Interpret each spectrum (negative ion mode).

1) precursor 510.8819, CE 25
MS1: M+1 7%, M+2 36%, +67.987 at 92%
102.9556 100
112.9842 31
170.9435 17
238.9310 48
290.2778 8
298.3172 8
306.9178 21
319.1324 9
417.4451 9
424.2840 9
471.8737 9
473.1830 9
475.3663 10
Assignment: Reads as inorganic or metal-containing ion. Eluted at 823 s.

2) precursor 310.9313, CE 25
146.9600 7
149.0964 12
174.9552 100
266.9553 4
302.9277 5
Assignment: Reads as inorganic or metal-containing ion. The spectrum may be mixed. Eluted at 825 s.

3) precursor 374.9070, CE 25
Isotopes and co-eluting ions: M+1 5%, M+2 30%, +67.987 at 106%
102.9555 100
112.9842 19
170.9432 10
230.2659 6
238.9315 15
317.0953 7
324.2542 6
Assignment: Likely salt cluster ion: C5H5O10ClNa5-. Eluted at 810 s.

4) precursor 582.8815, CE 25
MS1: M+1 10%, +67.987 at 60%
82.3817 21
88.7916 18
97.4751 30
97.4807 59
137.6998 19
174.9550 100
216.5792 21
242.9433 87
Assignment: Reads as inorganic or metal-containing ion. A better scan would help confirm this. Eluted at 811 s.

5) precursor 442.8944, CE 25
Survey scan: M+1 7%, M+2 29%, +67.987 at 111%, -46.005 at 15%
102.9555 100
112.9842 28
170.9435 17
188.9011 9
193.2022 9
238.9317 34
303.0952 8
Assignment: Reads as inorganic or metal-containing ion. Eluted at 824 s.

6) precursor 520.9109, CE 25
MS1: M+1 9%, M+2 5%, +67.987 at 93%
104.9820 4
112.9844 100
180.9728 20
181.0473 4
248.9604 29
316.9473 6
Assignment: Reads as inorganic or metal-containing ion. Eluted at 820 s.

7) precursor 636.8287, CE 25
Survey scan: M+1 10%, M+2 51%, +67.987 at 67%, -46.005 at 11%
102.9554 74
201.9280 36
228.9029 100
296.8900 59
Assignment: Reads as inorganic or metal-containing ion. Eluted at 822 s.

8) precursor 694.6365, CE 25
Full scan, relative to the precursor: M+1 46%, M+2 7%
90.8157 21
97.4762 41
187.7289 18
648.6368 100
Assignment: Ion formula C43H84NO5-; adduct and structure open. A better scan would help confirm this. Eluted at 811 s.

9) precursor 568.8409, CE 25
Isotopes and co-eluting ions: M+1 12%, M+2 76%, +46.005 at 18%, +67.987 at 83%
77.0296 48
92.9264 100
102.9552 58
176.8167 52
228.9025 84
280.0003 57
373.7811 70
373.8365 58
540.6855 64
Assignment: Reads as inorganic or metal-containing ion. Eluted at 826 s.

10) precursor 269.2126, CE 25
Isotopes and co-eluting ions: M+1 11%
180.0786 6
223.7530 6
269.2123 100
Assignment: Tentative composition C16H29O3-. A better scan would help confirm this. Eluted at 814 s.

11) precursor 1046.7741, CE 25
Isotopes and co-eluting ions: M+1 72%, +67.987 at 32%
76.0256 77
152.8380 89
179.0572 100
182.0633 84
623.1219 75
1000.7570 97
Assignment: Tentative composition C57H108NO15-. A better scan would help confirm this. Eluted at 817 s.

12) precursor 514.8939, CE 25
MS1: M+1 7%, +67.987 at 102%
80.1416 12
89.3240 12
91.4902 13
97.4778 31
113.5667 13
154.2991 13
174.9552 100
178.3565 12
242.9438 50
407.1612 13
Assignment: Reads as inorganic or metal-containing ion. A better scan would help confirm this. Eluted at 819 s.

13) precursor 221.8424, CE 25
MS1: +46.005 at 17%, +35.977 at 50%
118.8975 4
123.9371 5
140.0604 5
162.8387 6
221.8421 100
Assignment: Reads as inorganic or metal-containing ion. Eluted at 823 s.

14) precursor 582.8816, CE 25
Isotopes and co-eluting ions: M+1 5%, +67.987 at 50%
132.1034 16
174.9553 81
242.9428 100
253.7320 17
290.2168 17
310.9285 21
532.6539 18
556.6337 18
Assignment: Reads as inorganic or metal-containing ion. A better scan would help confirm this. Eluted at 819 s.

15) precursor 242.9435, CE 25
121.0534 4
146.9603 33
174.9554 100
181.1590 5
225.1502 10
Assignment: Reads as inorganic or metal-containing ion. A better scan would help confirm this. The spectrum may be mixed. Eluted at 825 s.

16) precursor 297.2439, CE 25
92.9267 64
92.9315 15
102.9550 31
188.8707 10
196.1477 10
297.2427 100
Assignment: Tentative composition C18H33O3-. The call may need more than this one scan. The spectrum may be mixed. Eluted at 819 s.

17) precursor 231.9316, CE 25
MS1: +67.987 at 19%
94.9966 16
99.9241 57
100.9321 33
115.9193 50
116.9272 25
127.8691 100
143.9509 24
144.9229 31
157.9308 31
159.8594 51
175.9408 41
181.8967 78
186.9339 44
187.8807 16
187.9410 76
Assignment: Reads as inorganic or metal-containing ion. Eluted at 822 s.

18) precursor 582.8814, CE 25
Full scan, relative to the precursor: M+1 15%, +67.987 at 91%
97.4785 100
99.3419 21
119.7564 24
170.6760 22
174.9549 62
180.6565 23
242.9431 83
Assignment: Reads as inorganic or metal-containing ion. A better scan would help confirm this. Eluted at 827 s.

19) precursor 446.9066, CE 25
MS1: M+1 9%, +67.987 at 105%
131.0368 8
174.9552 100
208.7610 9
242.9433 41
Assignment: Reads as inorganic or metal-containing ion. Eluted at 817 s.

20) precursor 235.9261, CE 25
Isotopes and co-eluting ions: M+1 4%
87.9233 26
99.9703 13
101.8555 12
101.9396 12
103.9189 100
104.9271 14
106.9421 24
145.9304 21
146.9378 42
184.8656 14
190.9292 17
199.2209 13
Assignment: Reads as inorganic or metal-containing ion. Eluted at 823 s.

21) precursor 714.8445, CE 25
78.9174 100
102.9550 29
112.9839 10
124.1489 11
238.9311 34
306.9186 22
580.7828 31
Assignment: Likely salt cluster ion: C10H10O20ClNa10-. A better scan would help confirm this. The spectrum may be mixed. Eluted at 814 s.

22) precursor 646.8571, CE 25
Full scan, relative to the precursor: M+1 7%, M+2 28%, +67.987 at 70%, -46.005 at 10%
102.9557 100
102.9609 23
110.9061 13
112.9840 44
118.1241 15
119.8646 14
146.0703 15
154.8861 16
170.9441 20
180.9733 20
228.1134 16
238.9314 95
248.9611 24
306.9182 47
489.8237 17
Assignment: Reads as inorganic or metal-containing ion. Eluted at 822 s.

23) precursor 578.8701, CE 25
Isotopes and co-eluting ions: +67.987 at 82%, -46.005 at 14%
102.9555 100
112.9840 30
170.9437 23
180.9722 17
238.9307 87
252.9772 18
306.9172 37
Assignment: Reads as inorganic or metal-containing ion. Eluted at 817 s.

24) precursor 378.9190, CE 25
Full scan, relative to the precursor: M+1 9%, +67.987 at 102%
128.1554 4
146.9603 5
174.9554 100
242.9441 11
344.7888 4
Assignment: Reads as inorganic or metal-containing ion. Eluted at 824 s.

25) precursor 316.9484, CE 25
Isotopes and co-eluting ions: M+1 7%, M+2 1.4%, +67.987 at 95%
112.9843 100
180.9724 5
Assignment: Reads as inorganic or metal-containing ion. Eluted at 823 s.

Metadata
Species: Homo sapiens
Instrument: Thermo Q Exactive Orbitrap
Run details: a blank or control run
Study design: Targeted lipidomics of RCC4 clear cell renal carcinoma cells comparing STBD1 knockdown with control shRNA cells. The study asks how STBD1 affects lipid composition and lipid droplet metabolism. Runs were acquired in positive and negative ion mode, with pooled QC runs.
Sample: genotype: control shRNA (shNC); extract: methanol-chloroform lipid extraction; method: negative ion mode; medium: DMEM with 10% fetal bovine serum; material: renal cancer cells; strain: RCC4
Study: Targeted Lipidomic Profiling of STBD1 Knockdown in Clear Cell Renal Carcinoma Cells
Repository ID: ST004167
